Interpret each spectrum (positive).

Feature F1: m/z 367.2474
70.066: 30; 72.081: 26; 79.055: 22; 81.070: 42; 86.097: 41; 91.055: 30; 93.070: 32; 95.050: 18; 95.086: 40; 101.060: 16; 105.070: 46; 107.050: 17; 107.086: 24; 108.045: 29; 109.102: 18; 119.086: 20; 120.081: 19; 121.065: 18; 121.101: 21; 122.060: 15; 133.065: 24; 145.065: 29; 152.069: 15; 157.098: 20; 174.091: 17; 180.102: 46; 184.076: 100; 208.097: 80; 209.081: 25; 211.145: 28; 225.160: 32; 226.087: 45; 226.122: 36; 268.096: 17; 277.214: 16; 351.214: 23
Fragments with one fitting formula: 157.098 C7H13N2O2+, 122.060 C7H8NO+, 121.101 C9H13+, 121.065 C8H9O+, 120.081 C8H10N+, 119.086 C9H11+, 109.102 C8H13+, 108.045 C6H6NO+, 107.086 C8H11+, 107.050 C7H7O+, 105.070 C8H9+, 101.060 C5H9O2+, 95.086 C7H11+, 95.050 C6H7O+, 93.070 C7H9+, 91.055 C7H7+, 86.097 C5H12N+, 81.070 C6H9+, 79.055 C6H7+. Possible markers: 120.081 (phenylalanine immonium), 91.055 (benzyl or tropylium). Formula: undetermined. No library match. Retention time: 10.0 min.

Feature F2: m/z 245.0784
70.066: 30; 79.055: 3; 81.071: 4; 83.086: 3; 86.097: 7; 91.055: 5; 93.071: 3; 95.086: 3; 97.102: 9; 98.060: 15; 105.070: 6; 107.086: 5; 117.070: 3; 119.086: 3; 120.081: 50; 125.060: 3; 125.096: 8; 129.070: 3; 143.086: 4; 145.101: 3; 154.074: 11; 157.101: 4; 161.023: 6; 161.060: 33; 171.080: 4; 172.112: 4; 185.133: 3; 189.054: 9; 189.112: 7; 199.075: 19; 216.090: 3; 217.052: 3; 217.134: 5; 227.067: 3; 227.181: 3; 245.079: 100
Fragments with one fitting formula: 145.101 C11H13+, 143.086 C11H11+, 129.070 C10H9+, 125.096 C8H13O+, 125.060 C7H9O2+, 119.086 C9H11+, 117.070 C9H9+, 107.086 C8H11+, 105.070 C8H9+, 98.060 C5H8NO+, 95.086 C7H11+, 93.071 C7H9+, 91.055 C7H7+, 86.097 C5H12N+, 83.086 C6H11+, 81.071 C6H9+, 79.055 C6H7+. Formula: undetermined. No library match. Retention time: 10.0 min.

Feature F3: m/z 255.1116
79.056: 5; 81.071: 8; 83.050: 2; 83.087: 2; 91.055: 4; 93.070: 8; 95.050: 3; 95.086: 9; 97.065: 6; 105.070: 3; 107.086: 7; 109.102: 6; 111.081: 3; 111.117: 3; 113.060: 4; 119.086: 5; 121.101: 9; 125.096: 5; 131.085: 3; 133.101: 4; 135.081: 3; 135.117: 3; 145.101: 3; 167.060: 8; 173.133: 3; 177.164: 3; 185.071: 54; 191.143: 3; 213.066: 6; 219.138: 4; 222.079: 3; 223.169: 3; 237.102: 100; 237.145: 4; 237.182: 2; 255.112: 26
Neutral losses: H2O to 237.102. Fragments with one fitting formula: 121.101 C9H13+, 109.102 C8H13+, 107.086 C8H11+, 97.065 C6H9O+, 95.086 C7H11+, 93.070 C7H9+. Formula: undetermined. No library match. Retention time: 10.0 min.

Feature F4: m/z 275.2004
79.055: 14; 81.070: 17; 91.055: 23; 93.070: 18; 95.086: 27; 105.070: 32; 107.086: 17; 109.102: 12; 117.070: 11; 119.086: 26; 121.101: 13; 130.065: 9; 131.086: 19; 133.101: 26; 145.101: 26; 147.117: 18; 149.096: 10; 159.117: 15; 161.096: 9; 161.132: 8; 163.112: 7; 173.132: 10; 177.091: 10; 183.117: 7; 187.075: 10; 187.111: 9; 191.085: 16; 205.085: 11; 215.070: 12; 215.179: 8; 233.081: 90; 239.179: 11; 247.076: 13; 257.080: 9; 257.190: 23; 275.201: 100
The ion is C18H27O2+. (p = 1.00). Retention time: 10.0 min.
Peak assignments: 79.055 = C6H7+ | 81.070 = C6H9+ | 91.055 = C7H7+ | 93.070 = C7H9+ | 95.086 = C7H11+ | 105.070 = C8H9+ | 107.086 = C8H11+ | 109.102 = C8H13+ | 117.070 = C9H9+ | 119.086 = C9H11+ | 121.101 = C9H13+ | 131.086 = C10H11+ | 133.101 = C10H13+ | 145.101 = C11H13+ | 147.117 = C11H15+ | 149.096 = C10H13O+ | 159.117 = C12H15+ | 161.096 = C11H13O+ | 161.132 = C12H17+ | 163.112 = C11H15O+ | 173.132 = C13H17+ | 177.091 = C11H13O2+ (loss of C7H14) | 187.111 = C13H15O+ (loss of C5H12O) | 215.179 = C16H23+ (loss of C2H4O2) | 239.179 = C18H23+ (loss of 2 H2O) | 257.190 = C18H25O+ (loss of H2O) | 275.201 = C18H27O2+ (precursor)

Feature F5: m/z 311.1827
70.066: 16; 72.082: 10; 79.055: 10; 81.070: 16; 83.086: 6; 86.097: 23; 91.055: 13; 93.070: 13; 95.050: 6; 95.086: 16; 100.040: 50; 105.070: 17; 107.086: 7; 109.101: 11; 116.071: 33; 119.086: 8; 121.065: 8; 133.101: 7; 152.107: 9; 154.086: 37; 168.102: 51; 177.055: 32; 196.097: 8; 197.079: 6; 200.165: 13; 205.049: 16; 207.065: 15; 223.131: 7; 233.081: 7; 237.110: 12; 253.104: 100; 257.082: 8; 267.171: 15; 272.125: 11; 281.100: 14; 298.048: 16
Fragments with one fitting formula: 152.107 C9H14NO+, 133.101 C10H13+, 119.086 C9H11+, 116.071 C5H10NO2+, 109.101 C8H13+, 107.086 C8H11+, 105.070 C8H9+, 100.040 C4H6NO2+, 95.086 C7H11+, 95.050 C6H7O+, 93.070 C7H9+, 91.055 C7H7+, 86.097 C5H12N+, 83.086 C6H11+, 81.070 C6H9+, 79.055 C6H7+. Possible markers: 86.097 (leucine or isoleucine immonium). Formula: undetermined. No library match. Retention time: 10.1 min.

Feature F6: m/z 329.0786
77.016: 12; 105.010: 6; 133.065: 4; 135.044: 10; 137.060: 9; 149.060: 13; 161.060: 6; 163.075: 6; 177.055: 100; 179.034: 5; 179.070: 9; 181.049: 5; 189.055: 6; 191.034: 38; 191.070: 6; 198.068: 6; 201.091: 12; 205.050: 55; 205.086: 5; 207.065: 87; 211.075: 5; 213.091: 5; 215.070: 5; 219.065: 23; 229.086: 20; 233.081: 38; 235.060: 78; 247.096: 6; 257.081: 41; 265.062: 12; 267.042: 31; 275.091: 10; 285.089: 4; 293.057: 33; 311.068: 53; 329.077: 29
[M+H]+ of C15H17ClO6; a weak lead is Peyroisocoumarin A, COc1cc(O)c2c(=O)oc(CC(O)C(Cl)C(C)O)cc2c1 or something close to it. Class: Isocoumarins and derivatives. (p = 0.52). Retention time: 10.1 min.
Peak assignments: 77.016 = C3H6Cl+ | 105.010 = C4H6ClO+ | 133.065 = C9H9O+ | 135.044 = C8H7O2+ | 137.060 = C8H9O2+ | 149.060 = C9H9O2+ | 161.060 = C10H9O2+ | 163.075 = C10H11O2+ | 177.055 = C10H9O3+ | 179.034 = C9H7O4+ | 179.070 = C10H11O3+ | 181.049 = C9H9O4+ | 189.055 = C11H9O3+ | 191.034 = C10H7O4+ | 191.070 = C11H11O3+ | 201.091 = C13H13O2+ | 205.050 = C11H9O4+ | 205.086 = C12H13O3+ | 207.065 = C11H11O4+ | 211.075 = C14H11O2+ | 213.091 = C14H13O2+ | 215.070 = C13H11O3+ | 219.065 = C12H11O4+ | 229.086 = C14H13O3+ (loss of CH5ClO3) | 233.081 = C13H13O4+ (loss of C2H5ClO2) | 235.060 = C12H11O5+ (loss of C3H7ClO) | 247.096 = C14H15O4+ (loss of CH3ClO2) | 257.081 = C15H13O4+ (loss of H5ClO2) | 265.062 = C14H14ClO3+ (loss of CH2O2 + H2O) | 267.042 = C13H12ClO4+ (loss of C2H6O2) | 275.091 = C15H15O5+ (loss of H3ClO) | 285.089 = C14H18ClO4+ (loss of CO2) | 293.057 = C15H14ClO4+ (loss of 2 H2O) | 311.068 = C15H16ClO5+ (loss of H2O) | 329.077 = C15H18ClO6+ (precursor)
Chance of each structure for C15H17ClO6 [M+H]+: Peyroisocoumarin A, COc1cc(O)c2c(=O)oc(CC(O)C(Cl)C(C)O)cc2c1, p=41% | COc1cc(O)c2c(=O)oc(CC(O)CC(O)CCl)cc2c1 (in silico), p=3% | none of these, p=56%

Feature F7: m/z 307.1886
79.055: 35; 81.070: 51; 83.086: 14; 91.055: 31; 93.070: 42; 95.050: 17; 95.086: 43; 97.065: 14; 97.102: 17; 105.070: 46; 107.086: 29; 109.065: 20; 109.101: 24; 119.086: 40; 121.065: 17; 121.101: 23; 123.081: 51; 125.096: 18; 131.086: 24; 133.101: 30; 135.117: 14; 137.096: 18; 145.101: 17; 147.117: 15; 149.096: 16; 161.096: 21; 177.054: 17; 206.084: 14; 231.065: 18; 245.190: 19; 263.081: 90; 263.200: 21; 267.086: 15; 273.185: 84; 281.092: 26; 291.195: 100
Neutral losses: CO2 to 263.200. Fragments with one fitting formula: 161.096 C11H13O+, 149.096 C10H13O+, 147.117 C11H15+, 145.101 C11H13+, 137.096 C9H13O+, 135.117 C10H15+, 133.101 C10H13+, 131.086 C10H11+, 125.096 C8H13O+, 123.081 C8H11O+, 121.101 C9H13+, 121.065 C8H9O+, 109.101 C8H13+, 109.065 C7H9O+, 107.086 C8H11+, 105.070 C8H9+, 97.102 C7H13+, 97.065 C6H9O+, 95.086 C7H11+, 95.050 C6H7O+, 93.070 C7H9+, 91.055 C7H7+, 83.086 C6H11+, 81.070 C6H9+, 79.055 C6H7+. Possible markers: 91.055 (benzyl or tropylium). Formula: undetermined. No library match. Retention time: 10.1 min.

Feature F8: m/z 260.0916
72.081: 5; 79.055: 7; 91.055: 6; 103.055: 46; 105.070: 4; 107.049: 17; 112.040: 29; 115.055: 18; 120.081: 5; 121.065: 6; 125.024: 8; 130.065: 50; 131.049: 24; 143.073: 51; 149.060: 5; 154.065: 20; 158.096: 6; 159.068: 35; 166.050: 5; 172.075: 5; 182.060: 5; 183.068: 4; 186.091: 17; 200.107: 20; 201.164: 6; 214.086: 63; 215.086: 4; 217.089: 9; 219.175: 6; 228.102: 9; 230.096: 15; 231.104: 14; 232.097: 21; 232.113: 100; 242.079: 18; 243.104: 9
Likely formula C14H13NO4 ([M+H]+, ion C14H14NO4+). (p = 0.86). Retention time: 10.1 min.
Peak assignments: 79.055 = C6H7+ | 91.055 = C7H7+ | 103.055 = C8H7+ | 105.070 = C8H9+ | 107.049 = C7H7O+ | 112.040 = C5H6NO2+ | 115.055 = C9H7+ | 120.081 = C8H10N+ | 121.065 = C8H9O+ | 125.024 = C6H5O3+ | 130.065 = C9H8N+ | 131.049 = C9H7O+ | 143.073 = C10H9N+• | 149.060 = C9H9O2+ | 154.065 = C11H8N+ | 158.096 = C11H12N+ | 159.068 = C10H9NO+• | 166.050 = C8H8NO3+ (loss of C6H6O) | 172.075 = C11H10NO+ (loss of C3H4O3) | 182.060 = C12H8NO+ (loss of C2H6O3) | 186.091 = C12H12NO+ (loss of C2H2O3) | 214.086 = C13H12NO2+ (loss of CH2O2) | 232.097 = C13H14NO3+ (loss of CO)

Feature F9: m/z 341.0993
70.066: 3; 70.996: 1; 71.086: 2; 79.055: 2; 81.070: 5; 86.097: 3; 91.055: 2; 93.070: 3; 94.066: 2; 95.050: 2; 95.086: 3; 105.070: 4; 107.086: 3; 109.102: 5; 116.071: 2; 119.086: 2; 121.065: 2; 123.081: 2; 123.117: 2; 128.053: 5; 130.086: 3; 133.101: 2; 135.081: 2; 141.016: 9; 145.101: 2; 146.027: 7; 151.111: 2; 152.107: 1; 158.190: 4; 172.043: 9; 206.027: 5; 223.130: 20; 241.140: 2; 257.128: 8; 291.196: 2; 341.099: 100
Fragments with one fitting formula: 152.107 C9H14NO+, 145.101 C11H13+, 133.101 C10H13+, 130.086 C6H12NO2+, 123.117 C9H15+, 123.081 C8H11O+, 121.065 C8H9O+, 119.086 C9H11+, 116.071 C5H10NO2+, 109.102 C8H13+, 107.086 C8H11+, 105.070 C8H9+, 95.086 C7H11+, 95.050 C6H7O+, 93.070 C7H9+, 91.055 C7H7+, 86.097 C5H12N+, 81.070 C6H9+, 79.055 C6H7+. Formula: undetermined. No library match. Retention time: 10.1 min.

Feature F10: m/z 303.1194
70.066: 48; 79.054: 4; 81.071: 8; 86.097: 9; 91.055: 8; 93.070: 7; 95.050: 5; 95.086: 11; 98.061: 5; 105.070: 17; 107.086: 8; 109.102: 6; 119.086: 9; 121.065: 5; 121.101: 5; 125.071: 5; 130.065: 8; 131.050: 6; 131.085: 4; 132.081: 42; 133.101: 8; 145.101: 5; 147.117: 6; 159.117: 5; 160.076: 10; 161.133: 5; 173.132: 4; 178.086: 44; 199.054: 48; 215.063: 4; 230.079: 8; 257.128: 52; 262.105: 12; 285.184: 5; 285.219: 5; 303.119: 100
Fragments with one fitting formula: 161.133 C12H17+, 159.117 C12H15+, 147.117 C11H15+, 145.101 C11H13+, 133.101 C10H13+, 121.101 C9H13+, 121.065 C8H9O+, 119.086 C9H11+, 109.102 C8H13+, 107.086 C8H11+, 105.070 C8H9+, 98.061 C5H8NO+, 95.086 C7H11+, 95.050 C6H7O+, 93.070 C7H9+, 91.055 C7H7+, 86.097 C5H12N+, 81.071 C6H9+, 79.054 C6H7+. Possible markers: 91.055 (benzyl or tropylium), 86.097 (leucine or isoleucine immonium). Formula: undetermined. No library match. Retention time: 10.1 min.

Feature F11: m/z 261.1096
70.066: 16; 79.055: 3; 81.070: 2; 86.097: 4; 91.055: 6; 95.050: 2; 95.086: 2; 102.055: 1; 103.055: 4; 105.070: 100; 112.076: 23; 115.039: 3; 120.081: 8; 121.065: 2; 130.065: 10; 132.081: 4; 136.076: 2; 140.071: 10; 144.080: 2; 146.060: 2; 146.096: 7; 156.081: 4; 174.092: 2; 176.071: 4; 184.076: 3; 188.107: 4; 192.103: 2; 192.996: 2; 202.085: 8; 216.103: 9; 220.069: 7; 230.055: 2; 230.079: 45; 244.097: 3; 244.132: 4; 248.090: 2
Fragments with one fitting formula: 140.071 C7H10NO2+, 130.065 C9H8N+, 120.081 C8H10N+, 112.076 C6H10NO+, 105.070 C8H9+, 91.055 C7H7+. Formula: undetermined. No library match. Retention time: 10.1 min.

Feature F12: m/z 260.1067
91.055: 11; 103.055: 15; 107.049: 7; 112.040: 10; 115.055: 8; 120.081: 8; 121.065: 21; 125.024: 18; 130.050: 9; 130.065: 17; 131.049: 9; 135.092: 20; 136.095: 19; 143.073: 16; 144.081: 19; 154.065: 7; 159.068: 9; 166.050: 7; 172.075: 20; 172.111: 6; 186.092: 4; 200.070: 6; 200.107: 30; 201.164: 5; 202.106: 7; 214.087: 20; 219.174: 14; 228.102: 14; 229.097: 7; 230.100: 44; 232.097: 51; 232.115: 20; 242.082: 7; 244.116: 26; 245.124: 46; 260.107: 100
The ion is C18H14NO+. This scan alone may not settle the call. Retention time: 10.1 min.

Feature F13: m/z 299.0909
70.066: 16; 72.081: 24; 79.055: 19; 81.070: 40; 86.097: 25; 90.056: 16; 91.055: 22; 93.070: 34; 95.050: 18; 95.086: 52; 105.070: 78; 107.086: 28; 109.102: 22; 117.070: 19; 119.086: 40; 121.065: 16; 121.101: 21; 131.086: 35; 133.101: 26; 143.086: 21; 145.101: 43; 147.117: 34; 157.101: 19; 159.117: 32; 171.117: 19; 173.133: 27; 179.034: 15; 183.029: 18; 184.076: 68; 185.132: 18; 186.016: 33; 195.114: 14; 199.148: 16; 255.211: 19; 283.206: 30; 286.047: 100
Fragments with one fitting formula: 171.117 C13H15+, 159.117 C12H15+, 157.101 C12H13+, 147.117 C11H15+, 145.101 C11H13+, 143.086 C11H11+, 133.101 C10H13+, 131.086 C10H11+, 121.101 C9H13+, 121.065 C8H9O+, 119.086 C9H11+, 117.070 C9H9+, 109.102 C8H13+, 107.086 C8H11+, 105.070 C8H9+, 95.086 C7H11+, 95.050 C6H7O+, 93.070 C7H9+, 91.055 C7H7+, 90.056 C3H8NO2+, 86.097 C5H12N+, 81.070 C6H9+, 79.055 C6H7+, 72.081 C4H10N+, 70.066 C4H8N+. Possible markers: 91.055 (benzyl or tropylium), 70.066 (proline immonium). Formula: undetermined. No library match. Retention time: 10.1 min.

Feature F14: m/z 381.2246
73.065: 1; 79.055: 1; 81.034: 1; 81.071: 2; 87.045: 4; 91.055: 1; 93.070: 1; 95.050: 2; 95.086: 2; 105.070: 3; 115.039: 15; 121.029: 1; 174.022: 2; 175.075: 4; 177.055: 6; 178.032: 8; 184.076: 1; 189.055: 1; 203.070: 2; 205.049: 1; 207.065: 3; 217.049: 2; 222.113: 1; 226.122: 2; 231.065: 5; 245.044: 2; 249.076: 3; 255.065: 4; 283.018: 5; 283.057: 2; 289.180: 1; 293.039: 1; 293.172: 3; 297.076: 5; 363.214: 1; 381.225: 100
Fragments with one fitting formula: 115.039 C5H7O3+, 105.070 C8H9+, 95.086 C7H11+, 95.050 C6H7O+, 93.070 C7H9+, 91.055 C7H7+, 87.045 C4H7O2+, 81.071 C6H9+, 81.034 C5H5O+, 79.055 C6H7+. Formula: undetermined. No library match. Retention time: 10.2 min.

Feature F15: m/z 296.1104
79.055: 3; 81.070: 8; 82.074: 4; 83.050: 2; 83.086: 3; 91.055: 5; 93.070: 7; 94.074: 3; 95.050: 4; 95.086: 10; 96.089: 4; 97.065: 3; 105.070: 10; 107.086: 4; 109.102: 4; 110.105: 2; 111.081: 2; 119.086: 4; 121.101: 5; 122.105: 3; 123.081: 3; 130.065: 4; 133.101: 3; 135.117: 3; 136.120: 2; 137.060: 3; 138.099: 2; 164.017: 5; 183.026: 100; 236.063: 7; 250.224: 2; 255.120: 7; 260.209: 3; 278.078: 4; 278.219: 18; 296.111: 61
Fragments with one fitting formula: 105.070 C8H9+, 95.086 C7H11+, 93.070 C7H9+, 91.055 C7H7+, 81.070 C6H9+. Formula candidates: C18H18NOS+ (73% of fragment height). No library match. Retention time: 10.2 min.

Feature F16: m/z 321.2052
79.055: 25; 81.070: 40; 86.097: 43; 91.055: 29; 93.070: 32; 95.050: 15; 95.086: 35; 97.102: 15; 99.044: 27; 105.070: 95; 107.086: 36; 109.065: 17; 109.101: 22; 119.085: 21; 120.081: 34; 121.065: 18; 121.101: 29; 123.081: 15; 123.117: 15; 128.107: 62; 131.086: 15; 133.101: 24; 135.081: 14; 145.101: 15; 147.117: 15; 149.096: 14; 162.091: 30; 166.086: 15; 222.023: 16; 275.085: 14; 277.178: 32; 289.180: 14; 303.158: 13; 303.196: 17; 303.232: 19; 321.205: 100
Neutral losses: H2O to 303.196, CH4O to 289.180. Fragments with one fitting formula: 149.096 C10H13O+, 147.117 C11H15+, 145.101 C11H13+, 135.081 C9H11O+, 133.101 C10H13+, 131.086 C10H11+, 128.107 C7H14NO+, 123.117 C9H15+, 123.081 C8H11O+, 121.101 C9H13+, 121.065 C8H9O+, 120.081 C8H10N+, 119.085 C9H11+, 109.101 C8H13+, 109.065 C7H9O+, 107.086 C8H11+, 105.070 C8H9+, 99.044 C5H7O2+, 97.102 C7H13+, 95.086 C7H11+, 95.050 C6H7O+, 93.070 C7H9+, 91.055 C7H7+, 86.097 C5H12N+, 81.070 C6H9+, 79.055 C6H7+. Possible markers: 120.081 (phenylalanine immonium), 91.055 (benzyl or tropylium), 86.097 (leucine or isoleucine immonium). Formula: undetermined. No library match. Retention time: 10.2 min.

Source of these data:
MS platform: Q Exactive
Extract: ethyl acetate
Medium: modified YMS agar
Run type: medium control
Data set: Streptomyces scabiei 87.22 MYMm/YMSm/OBA positive and negative ionization mode
Repository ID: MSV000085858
